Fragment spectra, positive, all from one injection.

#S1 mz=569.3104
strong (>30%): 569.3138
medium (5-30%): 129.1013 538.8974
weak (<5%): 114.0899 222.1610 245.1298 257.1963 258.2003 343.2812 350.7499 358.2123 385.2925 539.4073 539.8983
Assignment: Unassigned. tR 5.0 min.

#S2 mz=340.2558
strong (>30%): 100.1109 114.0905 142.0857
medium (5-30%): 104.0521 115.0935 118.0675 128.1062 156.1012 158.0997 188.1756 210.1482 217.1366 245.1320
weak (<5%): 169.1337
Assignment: Tentative formulas, best first: C18H34N3O3+ 0.20. By mass alone: 100.1109 C6H14N+. tR 5.0 min.

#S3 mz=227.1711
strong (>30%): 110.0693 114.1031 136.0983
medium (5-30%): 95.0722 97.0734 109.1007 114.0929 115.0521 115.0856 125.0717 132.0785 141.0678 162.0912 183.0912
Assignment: Not annotated. tR 5.0 min.

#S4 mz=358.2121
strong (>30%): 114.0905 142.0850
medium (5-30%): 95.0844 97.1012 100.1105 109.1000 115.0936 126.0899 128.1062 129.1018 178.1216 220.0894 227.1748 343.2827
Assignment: Tentative formulas, best first: C20H28N3O3+ 0.09. By mass alone: 100.1105 C6H14N+, 97.1012 C7H13+. tR 5.0 min.

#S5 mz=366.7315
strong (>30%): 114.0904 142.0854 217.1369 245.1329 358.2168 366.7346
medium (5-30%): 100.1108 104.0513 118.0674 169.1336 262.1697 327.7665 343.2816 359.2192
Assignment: By mass alone: 100.1108 C6H14N+. tR 5.1 min.

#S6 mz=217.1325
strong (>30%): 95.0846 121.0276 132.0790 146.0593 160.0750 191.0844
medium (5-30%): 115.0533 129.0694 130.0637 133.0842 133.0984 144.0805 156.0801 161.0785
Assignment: Best ion formula, uncertain: C13H17N2O+. tR 5.1 min.
Candidates for C13H16N2O [M+H]+, with the chance of each: Oxantel, CN1CCCN=C1C=Cc1cccc(O)c1 0.25; not listed 0.75
Fragment ions: m/z 160.0750 C10H10NO+ loss of C3H7N; m/z 156.0801 C11H10N+ loss of C2H7NO; m/z 146.0593 C9H8NO+ loss of C4H9N; m/z 144.0805 C10H10N+ loss of C3H7NO; m/z 132.0790 C9H10N+ loss of C4H7NO; m/z 130.0637 C9H8N+ loss of C4H9NO; m/z 129.0694 C10H9+ loss of C3H8N2O; m/z 115.0533 C9H7+; m/z 95.0846 C7H11+

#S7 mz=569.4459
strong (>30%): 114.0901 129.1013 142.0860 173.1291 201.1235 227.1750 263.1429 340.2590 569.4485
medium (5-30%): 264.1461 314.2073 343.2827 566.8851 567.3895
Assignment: Not annotated. tR 5.2 min.

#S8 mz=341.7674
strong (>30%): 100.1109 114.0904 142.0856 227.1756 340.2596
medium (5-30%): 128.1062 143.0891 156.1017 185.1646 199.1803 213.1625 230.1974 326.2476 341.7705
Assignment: By mass alone: 100.1109 C6H14N+. tR 5.2 min.

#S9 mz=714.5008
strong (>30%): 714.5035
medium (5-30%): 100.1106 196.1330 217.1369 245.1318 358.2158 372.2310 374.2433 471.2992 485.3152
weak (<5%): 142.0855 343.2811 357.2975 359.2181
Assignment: By mass alone: 100.1106 C6H14N+. tR 5.3 min.

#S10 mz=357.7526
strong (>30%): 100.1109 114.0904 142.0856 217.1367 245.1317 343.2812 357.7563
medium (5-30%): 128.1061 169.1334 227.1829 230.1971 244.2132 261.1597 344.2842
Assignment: By mass alone: 100.1109 C6H14N+. tR 5.3 min.

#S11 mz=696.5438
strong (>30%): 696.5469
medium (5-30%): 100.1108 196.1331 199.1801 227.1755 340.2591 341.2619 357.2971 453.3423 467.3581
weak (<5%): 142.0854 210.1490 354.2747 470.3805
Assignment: Best ion formula, uncertain: C35H70N9O5+. tR 5.3 min.
Fragment ions: m/z 696.5469 C35H70N9O5+ (precursor); m/z 453.3423 C24H45N4O4+; m/z 210.1490 C12H20NO2+; m/z 199.1801 C11H23N2O+; m/z 196.1331 C11H18NO2+; m/z 142.0854 C7H12NO2+; m/z 100.1108 C6H14N+

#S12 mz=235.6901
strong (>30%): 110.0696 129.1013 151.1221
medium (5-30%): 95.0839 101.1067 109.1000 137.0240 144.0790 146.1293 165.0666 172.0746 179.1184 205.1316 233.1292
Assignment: No confident match or formula. tR 5.4 min.

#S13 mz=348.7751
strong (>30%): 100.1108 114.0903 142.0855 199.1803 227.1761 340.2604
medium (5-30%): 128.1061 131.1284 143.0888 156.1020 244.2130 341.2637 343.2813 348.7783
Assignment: By mass alone: 131.1284 C5H15N4+, 100.1108 C6H14N+. tR 5.4 min.

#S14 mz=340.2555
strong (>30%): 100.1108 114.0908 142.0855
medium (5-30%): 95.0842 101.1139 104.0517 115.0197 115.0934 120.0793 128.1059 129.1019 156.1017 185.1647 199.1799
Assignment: Tentative formulas, best first: C18H34N3O3+ 0.15. By mass alone: 100.1108 C6H14N+. tR 5.4 min.

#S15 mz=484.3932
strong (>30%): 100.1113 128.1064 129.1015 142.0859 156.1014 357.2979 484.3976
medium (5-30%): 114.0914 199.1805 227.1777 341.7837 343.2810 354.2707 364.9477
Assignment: By mass alone: 100.1113 C6H14N+. tR 5.5 min.

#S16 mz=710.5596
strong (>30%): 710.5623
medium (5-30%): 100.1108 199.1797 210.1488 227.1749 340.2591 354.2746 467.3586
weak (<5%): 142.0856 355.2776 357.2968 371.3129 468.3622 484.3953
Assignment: Best ion formula, uncertain: C36H72N9O5+. tR 5.6 min.
Fragment ions: m/z 710.5623 C36H72N9O5+ (precursor); m/z 227.1749 C12H23N2O2+; m/z 210.1488 C12H20NO2+; m/z 199.1797 C11H23N2O+; m/z 142.0856 C7H12NO2+; m/z 100.1108 C6H14N+

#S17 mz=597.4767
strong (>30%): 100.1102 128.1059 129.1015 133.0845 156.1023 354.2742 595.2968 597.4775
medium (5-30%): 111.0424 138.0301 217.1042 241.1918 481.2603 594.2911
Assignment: By mass alone: 100.1102 C6H14N+. tR 5.6 min.

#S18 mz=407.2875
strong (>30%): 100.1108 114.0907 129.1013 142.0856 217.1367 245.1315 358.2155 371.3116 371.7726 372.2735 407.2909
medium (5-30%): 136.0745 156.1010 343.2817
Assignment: Neutral losses: HCl to 371.3116. By mass alone: 100.1108 C6H14N+. tR 5.7 min.

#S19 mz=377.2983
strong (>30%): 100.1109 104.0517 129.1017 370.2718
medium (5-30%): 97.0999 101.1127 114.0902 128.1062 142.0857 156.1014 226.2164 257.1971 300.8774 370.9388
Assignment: By mass alone: 100.1109 C6H14N+, 97.0999 C7H13+. tR 5.7 min.

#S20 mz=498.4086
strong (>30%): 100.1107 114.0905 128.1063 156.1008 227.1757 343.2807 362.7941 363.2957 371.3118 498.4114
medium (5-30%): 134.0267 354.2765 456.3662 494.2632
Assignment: Neutral losses: C3H6 to 456.3662. By mass alone: 100.1107 C6H14N+. tR 5.8 min.

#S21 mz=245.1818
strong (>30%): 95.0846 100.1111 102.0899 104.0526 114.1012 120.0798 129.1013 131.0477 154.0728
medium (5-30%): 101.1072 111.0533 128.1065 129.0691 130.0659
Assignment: Tentative formulas, best first: C12H25N2O3+ 0.16. By mass alone: 101.1072 C5H13N2+. tR 5.8 min.

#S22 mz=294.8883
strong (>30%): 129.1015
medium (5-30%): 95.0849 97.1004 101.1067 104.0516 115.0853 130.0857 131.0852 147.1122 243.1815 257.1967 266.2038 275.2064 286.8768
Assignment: No confident match or formula. tR 5.9 min.

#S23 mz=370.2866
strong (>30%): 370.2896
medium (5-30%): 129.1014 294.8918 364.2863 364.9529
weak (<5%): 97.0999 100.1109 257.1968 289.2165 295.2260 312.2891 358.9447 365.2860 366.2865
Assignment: By mass alone: 100.1109 C6H14N+, 97.0999 C7H13+. tR 5.9 min.

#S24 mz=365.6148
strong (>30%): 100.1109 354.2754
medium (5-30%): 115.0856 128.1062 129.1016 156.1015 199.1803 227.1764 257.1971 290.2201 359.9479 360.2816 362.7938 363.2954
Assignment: By mass alone: 115.0856 C5H11N2O+, 100.1109 C6H14N+. tR 5.9 min.

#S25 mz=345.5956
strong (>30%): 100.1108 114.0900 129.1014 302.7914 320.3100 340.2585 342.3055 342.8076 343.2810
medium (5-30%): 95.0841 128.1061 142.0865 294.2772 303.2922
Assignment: By mass alone: 100.1108 C6H14N+. tR 6.0 min.

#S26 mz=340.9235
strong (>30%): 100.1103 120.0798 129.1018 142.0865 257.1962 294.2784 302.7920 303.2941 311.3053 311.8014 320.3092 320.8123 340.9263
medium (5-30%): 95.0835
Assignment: By mass alone: 100.1103 C6H14N+. tR 6.0 min.

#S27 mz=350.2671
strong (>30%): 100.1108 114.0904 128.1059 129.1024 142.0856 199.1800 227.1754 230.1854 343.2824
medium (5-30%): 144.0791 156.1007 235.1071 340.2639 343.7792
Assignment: Best ion formula, uncertain: C21H36NO3+. tR 6.0 min.
Fragment ions: m/z 156.1007 C8H14NO2+; m/z 144.0791 C10H10N+; m/z 142.0856 C7H12NO2+; m/z 128.1059 C7H14NO+; m/z 114.0904 C6H12NO+; m/z 100.1108 C6H14N+

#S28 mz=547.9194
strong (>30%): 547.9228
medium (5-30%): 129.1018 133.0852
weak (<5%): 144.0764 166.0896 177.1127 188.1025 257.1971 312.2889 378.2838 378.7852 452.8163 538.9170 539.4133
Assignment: No confident match or formula. tR 6.0 min.

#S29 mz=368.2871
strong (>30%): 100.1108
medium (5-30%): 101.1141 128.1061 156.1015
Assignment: Tentative formulas, best first: C20H38N3O3+ 0.41. By mass alone: 100.1108 C6H14N+. tR 6.0 min.

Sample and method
Organism or sample type: Photorhabdus or Xenorhabdus
Mass spectrometer: impact
Preparation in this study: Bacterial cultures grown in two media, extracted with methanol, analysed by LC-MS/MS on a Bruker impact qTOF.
Extract: methanol
Material: bacterial culture extract
Method: Bruker impact qTOF LC-MS/MS
Study: PhotoXeno Thai screen
Tags: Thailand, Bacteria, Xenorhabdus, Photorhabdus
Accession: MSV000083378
